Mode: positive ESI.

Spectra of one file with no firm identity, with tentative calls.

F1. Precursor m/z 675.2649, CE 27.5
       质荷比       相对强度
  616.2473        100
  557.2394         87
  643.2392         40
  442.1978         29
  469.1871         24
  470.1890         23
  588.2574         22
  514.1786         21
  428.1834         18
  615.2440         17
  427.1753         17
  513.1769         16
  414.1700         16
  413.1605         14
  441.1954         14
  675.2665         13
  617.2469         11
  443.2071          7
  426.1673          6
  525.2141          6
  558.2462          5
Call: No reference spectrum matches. No confident formula. Neutral losses: CH4O to 643.2392, C2H4O2 to 615.2440.

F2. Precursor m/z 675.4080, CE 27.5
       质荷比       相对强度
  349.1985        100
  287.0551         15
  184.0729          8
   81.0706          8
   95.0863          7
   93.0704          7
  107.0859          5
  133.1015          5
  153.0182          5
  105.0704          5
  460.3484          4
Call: Ion formula probably C36H60NaO10+. Estimated probability 0.69.
Annotated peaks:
349.1985 C18H30NaO5+
287.0551 C15H11O6+
153.0182 C7H5O4+
133.1015 C10H13+
107.0859 C8H11+
105.0704 C8H9+
95.0863 C7H11+
93.0704 C7H9+
81.0706 C6H9+

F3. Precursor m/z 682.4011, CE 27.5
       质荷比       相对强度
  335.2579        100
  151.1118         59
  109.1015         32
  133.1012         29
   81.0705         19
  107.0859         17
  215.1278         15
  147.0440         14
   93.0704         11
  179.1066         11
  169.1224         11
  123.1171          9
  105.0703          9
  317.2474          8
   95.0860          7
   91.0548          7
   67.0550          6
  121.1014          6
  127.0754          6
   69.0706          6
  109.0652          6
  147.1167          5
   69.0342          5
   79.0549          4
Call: Ion C32H60NO14+, likely [M+NH4]+ of C32H56O14; structure open. Estimated probability 0.75.
Annotated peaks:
335.2579 C21H35O3+
317.2474 C21H33O2+
215.1278 C11H19O4+
179.1066 C11H15O2+
169.1224 C10H17O2+
151.1118 C10H15O+
147.1167 C11H15+
147.0440 C9H7O2+
133.1012 C10H13+
127.0754 C7H11O2+
123.1171 C9H15+
121.1014 C9H13+
109.1015 C8H13+
109.0652 C7H9O+
107.0859 C8H11+
105.0703 C8H9+
95.0860 C7H11+
93.0704 C7H9+
91.0548 C7H7+
81.0705 C6H9+
79.0549 C6H7+
69.0706 C5H9+
69.0342 C4H5O+
67.0550 C5H7+

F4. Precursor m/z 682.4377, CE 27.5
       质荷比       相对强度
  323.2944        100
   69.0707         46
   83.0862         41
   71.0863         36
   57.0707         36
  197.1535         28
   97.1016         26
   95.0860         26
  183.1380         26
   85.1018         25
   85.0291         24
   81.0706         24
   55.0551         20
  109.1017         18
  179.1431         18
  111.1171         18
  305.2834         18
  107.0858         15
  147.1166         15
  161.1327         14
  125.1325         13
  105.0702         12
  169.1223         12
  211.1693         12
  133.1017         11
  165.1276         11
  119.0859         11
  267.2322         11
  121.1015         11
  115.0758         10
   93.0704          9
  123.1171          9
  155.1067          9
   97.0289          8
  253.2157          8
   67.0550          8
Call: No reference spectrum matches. No confident formula. Low-mass fragments fit 169.1223 C10H17O2+, 165.1276 C11H17O+, 161.1327 C12H17+, 155.1067 C9H15O2+, 133.1017 C10H13+, 125.1325 C9H17+, 123.1171 C9H15+, 121.1015 C9H13+, 119.0859 C9H11+, 115.0758 C6H11O2+, 111.1171 C8H15+, 109.1017 C8H13+, 107.0858 C8H11+, 105.0702 C8H9+, 97.1016 C7H13+, 97.0289 C5H5O2+, 95.0860 C7H11+, 93.0704 C7H9+, 85.1018 C6H13+, 85.0291 C4H5O2+, 83.0862 C6H11+.

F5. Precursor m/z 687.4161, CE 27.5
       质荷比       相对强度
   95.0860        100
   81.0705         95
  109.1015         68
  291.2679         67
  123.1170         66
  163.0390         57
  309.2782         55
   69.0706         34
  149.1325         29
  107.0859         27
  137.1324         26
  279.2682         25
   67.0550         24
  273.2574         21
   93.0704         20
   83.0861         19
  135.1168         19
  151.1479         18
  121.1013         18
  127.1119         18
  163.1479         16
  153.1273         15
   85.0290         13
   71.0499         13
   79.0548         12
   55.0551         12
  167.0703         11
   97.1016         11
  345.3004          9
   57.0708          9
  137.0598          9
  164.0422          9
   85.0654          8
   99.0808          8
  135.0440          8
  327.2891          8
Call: Ion formula probably C32H63O15+. Estimated probability 0.81.
Annotated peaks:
345.3004 C20H41O4+
327.2891 C20H39O3+
291.2679 C20H35O+
279.2682 C19H35O+
273.2574 C20H33+
167.0703 C9H11O3+
163.1479 C12H19+
163.0390 C9H7O3+
153.1273 C10H17O+
151.1479 C11H19+
149.1325 C11H17+
137.1324 C10H17+
137.0598 C8H9O2+
135.1168 C10H15+
135.0440 C8H7O2+
127.1119 C8H15O+
123.1170 C9H15+
121.1013 C9H13+
109.1015 C8H13+
107.0859 C8H11+
99.0808 C6H11O+
97.1016 C7H13+
95.0860 C7H11+
93.0704 C7H9+
85.0654 C5H9O+
85.0290 C4H5O2+
83.0861 C6H11+
81.0705 C6H9+
79.0548 C6H7+
71.0499 C4H7O+
69.0706 C5H9+
67.0550 C5H7+
57.0708 C4H9+
55.0551 C4H7+

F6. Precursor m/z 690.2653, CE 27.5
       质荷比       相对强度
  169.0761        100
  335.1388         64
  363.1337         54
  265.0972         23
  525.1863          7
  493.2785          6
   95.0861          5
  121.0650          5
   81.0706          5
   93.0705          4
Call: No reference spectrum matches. Formula candidates: C36H40N3O11+ 0.09.

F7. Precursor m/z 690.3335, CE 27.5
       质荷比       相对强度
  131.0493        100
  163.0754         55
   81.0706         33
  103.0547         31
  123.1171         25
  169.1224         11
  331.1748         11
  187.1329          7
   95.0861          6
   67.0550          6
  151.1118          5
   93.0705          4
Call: Ion formula probably C32H52NO15+. Estimated probability 0.58.
Annotated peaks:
331.1748 C16H27O7+
187.1329 C10H19O3+
169.1224 C10H17O2+
163.0754 C10H11O2+
151.1118 C10H15O+
131.0493 C9H7O+
123.1171 C9H15+
103.0547 C8H7+
95.0861 C7H11+
93.0705 C7H9+
81.0706 C6H9+
67.0550 C5H7+

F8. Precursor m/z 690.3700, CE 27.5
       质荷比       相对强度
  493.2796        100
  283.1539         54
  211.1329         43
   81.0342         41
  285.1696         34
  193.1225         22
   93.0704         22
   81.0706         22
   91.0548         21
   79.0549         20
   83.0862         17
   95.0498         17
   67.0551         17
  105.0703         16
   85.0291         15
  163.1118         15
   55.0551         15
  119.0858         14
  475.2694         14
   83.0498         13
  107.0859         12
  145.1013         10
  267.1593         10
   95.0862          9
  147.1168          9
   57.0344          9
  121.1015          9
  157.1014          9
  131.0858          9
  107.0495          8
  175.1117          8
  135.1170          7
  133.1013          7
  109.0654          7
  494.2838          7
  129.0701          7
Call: A weak lead: MGDG 24:5;O4, C33H52O14, [M+NH4]+. Estimated probability 0.52.
Annotated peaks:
493.2796 C27H41O8+
285.1696 C15H25O5+
283.1539 C15H23O5+
267.1593 C15H23O4+
211.1329 C12H19O3+
193.1225 C12H17O2+
175.1117 C12H15O+
163.1118 C11H15O+
157.1014 C12H13+
147.1168 C11H15+
145.1013 C11H13+
135.1170 C10H15+
133.1013 C10H13+
131.0858 C10H11+
129.0701 C10H9+
121.1015 C9H13+
119.0858 C9H11+
109.0654 C7H9O+
107.0859 C8H11+
107.0495 C7H7O+
105.0703 C8H9+
95.0862 C7H11+
95.0498 C6H7O+
93.0704 C7H9+
91.0548 C7H7+
85.0291 C4H5O2+
83.0862 C6H11+
83.0498 C5H7O+
81.0706 C6H9+
81.0342 C5H5O+
79.0549 C6H7+
67.0551 C5H7+
57.0344 C3H5O+
55.0551 C4H7+

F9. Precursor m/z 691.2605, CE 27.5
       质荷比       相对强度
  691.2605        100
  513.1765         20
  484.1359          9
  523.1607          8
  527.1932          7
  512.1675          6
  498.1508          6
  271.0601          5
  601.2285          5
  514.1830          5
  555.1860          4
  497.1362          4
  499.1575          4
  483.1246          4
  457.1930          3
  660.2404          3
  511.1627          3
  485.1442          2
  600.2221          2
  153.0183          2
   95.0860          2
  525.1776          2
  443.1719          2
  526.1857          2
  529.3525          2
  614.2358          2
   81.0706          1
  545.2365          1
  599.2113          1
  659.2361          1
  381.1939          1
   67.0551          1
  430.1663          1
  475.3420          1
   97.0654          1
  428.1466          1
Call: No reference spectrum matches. Formula candidates: C35H39N4O11+ 0.15. Low-mass fragments fit 153.0183 C7H5O4+, 97.0654 C6H9O+, 95.0860 C7H11+.

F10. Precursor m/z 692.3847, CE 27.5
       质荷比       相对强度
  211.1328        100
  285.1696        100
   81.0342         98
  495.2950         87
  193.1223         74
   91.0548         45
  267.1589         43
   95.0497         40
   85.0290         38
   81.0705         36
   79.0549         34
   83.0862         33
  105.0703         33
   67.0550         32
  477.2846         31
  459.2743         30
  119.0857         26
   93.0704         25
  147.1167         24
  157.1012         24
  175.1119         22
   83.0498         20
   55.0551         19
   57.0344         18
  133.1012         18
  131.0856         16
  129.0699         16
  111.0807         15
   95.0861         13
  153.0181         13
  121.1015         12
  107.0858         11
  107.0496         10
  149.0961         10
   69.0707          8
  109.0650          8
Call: A weak lead: MGDG 24:4;O4, C33H54O14, [M+NH4]+. Estimated probability 0.56.
Annotated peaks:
495.2950 C27H43O8+
285.1696 C15H25O5+
267.1589 C15H23O4+
211.1328 C12H19O3+
193.1223 C12H17O2+
175.1119 C12H15O+
157.1012 C12H13+
153.0181 C7H5O4+
149.0961 C10H13O+
147.1167 C11H15+
133.1012 C10H13+
131.0856 C10H11+
129.0699 C10H9+
121.1015 C9H13+
119.0857 C9H11+
111.0807 C7H11O+
109.0650 C7H9O+
107.0858 C8H11+
107.0496 C7H7O+
105.0703 C8H9+
95.0861 C7H11+
95.0497 C6H7O+
93.0704 C7H9+
91.0548 C7H7+
85.0290 C4H5O2+
83.0862 C6H11+
83.0498 C5H7O+
81.0705 C6H9+
81.0342 C5H5O+
79.0549 C6H7+
69.0707 C5H9+
67.0550 C5H7+
57.0344 C3H5O+
55.0551 C4H7+

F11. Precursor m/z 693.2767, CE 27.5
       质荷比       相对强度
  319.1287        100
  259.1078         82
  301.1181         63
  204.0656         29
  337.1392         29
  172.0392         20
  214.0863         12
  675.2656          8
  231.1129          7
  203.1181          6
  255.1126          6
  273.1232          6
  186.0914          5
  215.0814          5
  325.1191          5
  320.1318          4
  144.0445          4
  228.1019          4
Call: Ion formula probably C35H41N4O11+. Estimated probability 0.71.
Annotated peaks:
675.2656 C35H39N4O10+
337.1392 C16H21N2O6+
325.1191 C18H17N2O4+
319.1287 C16H19N2O5+
301.1181 C16H17N2O4+
273.1232 C15H17N2O3+
259.1078 C14H15N2O3+
255.1126 C15H15N2O2+
231.1129 C13H15N2O2+
228.1019 C14H14NO2+
215.0814 C12H11N2O2+
214.0863 C13H12NO2+
204.0656 C11H10NO3+
203.1181 C12H15N2O+
186.0914 C12H12NO+
172.0392 C10H6NO2+
144.0445 C9H6NO+

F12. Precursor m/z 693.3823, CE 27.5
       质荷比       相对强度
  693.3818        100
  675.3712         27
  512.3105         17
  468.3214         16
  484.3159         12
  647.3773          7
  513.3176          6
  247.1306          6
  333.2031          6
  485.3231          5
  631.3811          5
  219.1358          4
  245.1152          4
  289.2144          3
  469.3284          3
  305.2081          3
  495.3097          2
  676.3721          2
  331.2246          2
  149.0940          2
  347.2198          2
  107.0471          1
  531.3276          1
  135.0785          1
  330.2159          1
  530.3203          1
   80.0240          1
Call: Ion C35H58NaO12+, likely [M+Na]+ of C35H58O12; structure open. Estimated probability 0.87.
Annotated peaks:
693.3818 C35H58NaO12+ (precursor)
675.3712 C35H56NaO11+
647.3773 C34H56NaO10+
631.3811 C34H56NaO9+
512.3105 C29H45NaO6+•
495.3097 C29H44NaO5+
484.3159 C28H45NaO5+•
469.3284 C28H46NaO4+
468.3214 C28H45NaO4+•
347.2198 C19H32NaO4+
331.2246 C19H32NaO3+
289.2144 C17H30NaO2+
247.1306 C13H20NaO3+
245.1152 C13H18NaO3+
219.1358 C12H20NaO2+
149.0940 C8H14NaO+
135.0785 C7H12NaO+
107.0471 C5H8NaO+

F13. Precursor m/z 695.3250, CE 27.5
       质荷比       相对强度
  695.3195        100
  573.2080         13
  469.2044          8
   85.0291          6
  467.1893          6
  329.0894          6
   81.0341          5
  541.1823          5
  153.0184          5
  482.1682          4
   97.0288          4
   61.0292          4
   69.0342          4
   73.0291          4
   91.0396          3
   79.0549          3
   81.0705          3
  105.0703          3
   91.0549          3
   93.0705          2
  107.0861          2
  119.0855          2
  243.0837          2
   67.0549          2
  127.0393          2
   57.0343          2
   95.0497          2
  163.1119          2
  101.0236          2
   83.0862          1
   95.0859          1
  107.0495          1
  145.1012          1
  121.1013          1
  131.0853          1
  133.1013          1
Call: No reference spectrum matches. No confident formula. Low-mass fragments fit 163.1119 C11H15O+, 145.1012 C11H13+, 133.1013 C10H13+, 127.0393 C6H7O3+, 121.1013 C9H13+, 119.0855 C9H11+, 107.0861 C8H11+, 107.0495 C7H7O+, 105.0703 C8H9+, 101.0236 C4H5O3+, 97.0288 C5H5O2+, 95.0859 C7H11+, 95.0497 C6H7O+, 93.0705 C7H9+, 91.0549 C7H7+, 91.0396 C3H7O3+, 83.0862 C6H11+, 81.0705 C6H9+, 81.0341 C5H5O+.

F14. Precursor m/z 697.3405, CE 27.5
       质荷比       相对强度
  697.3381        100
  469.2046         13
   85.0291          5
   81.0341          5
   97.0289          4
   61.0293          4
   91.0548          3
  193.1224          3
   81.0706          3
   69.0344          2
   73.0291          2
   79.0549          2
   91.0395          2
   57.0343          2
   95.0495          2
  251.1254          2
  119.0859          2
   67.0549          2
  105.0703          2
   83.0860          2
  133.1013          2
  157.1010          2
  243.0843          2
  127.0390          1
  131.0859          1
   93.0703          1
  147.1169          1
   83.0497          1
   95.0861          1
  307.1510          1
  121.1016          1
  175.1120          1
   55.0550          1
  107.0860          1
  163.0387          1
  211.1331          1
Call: A weak lead: MGDG 24:4;O4, C33H54O14, [M+Na]+. Estimated probability 0.52.
Annotated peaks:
697.3381 C33H54NaO14+ (precursor)
469.2046 C21H34NaO10+
251.1254 C12H20NaO4+
243.0843 C9H16NaO6+
211.1331 C12H19O3+
193.1224 C12H17O2+
175.1120 C12H15O+
163.0387 C9H7O3+
157.1010 C12H13+
147.1169 C11H15+
133.1013 C10H13+
131.0859 C10H11+
127.0390 C6H7O3+
121.1016 C9H13+
119.0859 C9H11+
107.0860 C8H11+
105.0703 C8H9+
97.0289 C5H5O2+
95.0861 C7H11+
95.0495 C6H7O+
93.0703 C7H9+
91.0548 C7H7+
91.0395 C3H7O3+
85.0291 C4H5O2+
83.0860 C6H11+
83.0497 C5H7O+
81.0706 C6H9+
81.0341 C5H5O+
79.0549 C6H7+
73.0291 C3H5O2+
69.0344 C4H5O+
67.0549 C5H7+
61.0293 C2H5O2+
57.0343 C3H5O+
55.0550 C4H7+

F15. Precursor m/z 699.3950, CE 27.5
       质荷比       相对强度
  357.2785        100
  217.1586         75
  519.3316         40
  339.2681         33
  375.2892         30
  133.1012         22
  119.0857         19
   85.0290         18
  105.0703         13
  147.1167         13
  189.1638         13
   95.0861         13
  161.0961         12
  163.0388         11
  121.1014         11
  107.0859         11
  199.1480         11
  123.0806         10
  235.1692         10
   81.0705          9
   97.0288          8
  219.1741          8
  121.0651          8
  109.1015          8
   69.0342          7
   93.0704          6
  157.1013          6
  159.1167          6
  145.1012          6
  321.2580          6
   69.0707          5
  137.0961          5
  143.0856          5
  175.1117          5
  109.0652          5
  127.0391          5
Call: Ion C36H59O13+, likely [M+H]+ of C36H58O13; structure open. Estimated probability 0.84.
Annotated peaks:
519.3316 C30H47O7+
375.2892 C24H39O3+
357.2785 C24H37O2+
339.2681 C24H35O+
321.2580 C24H33+
235.1692 C15H23O2+
219.1741 C15H23O+
217.1586 C15H21O+
199.1480 C15H19+
189.1638 C14H21+
175.1117 C12H15O+
163.0388 C9H7O3+
161.0961 C11H13O+
159.1167 C12H15+
157.1013 C12H13+
147.1167 C11H15+
145.1012 C11H13+
143.0856 C11H11+
137.0961 C9H13O+
133.1012 C10H13+
127.0391 C6H7O3+
123.0806 C8H11O+
121.1014 C9H13+
121.0651 C8H9O+
119.0857 C9H11+
109.1015 C8H13+
109.0652 C7H9O+
107.0859 C8H11+
105.0703 C8H9+
97.0288 C5H5O2+
95.0861 C7H11+
93.0704 C7H9+
85.0290 C4H5O2+
81.0705 C6H9+
69.0707 C5H9+
69.0342 C4H5O+

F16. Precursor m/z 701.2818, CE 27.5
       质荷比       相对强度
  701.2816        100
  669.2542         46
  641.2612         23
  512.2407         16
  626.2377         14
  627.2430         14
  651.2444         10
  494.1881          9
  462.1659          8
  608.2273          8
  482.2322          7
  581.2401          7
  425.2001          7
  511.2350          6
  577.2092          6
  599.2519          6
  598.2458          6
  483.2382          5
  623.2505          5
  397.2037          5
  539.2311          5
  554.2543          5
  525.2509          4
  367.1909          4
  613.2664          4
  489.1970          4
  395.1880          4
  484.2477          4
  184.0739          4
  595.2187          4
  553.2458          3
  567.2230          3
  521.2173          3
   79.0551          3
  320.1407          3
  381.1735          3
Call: Ion C37H41N4O10+, likely [M+H]+ of C37H40N4O10; structure open. Estimated probability 0.76.
Annotated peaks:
701.2816 C37H41N4O10+ (precursor)
651.2444 C36H35N4O8+
641.2612 C35H37N4O8+
626.2377 C34H34N4O8+•
623.2505 C35H35N4O7+
613.2664 C34H37N4O7+
599.2519 C33H35N4O7+
598.2458 C35H36NO8+
595.2187 C33H31N4O7+
577.2092 C32H33O10+
567.2230 C31H35O10+
554.2543 C34H36NO6+
525.2509 C31H33N4O4+
521.2173 C30H33O8+
512.2407 C27H34N3O7+
494.1881 C35H26O3+•
489.1970 C35H25N2O+
483.2382 C28H35O7+
462.1659 C25H24N3O6+
397.2037 C25H25N4O+
395.1880 C25H23N4O+
367.1909 C23H27O4+
320.1407 C19H18N3O2+
79.0551 C6H7+
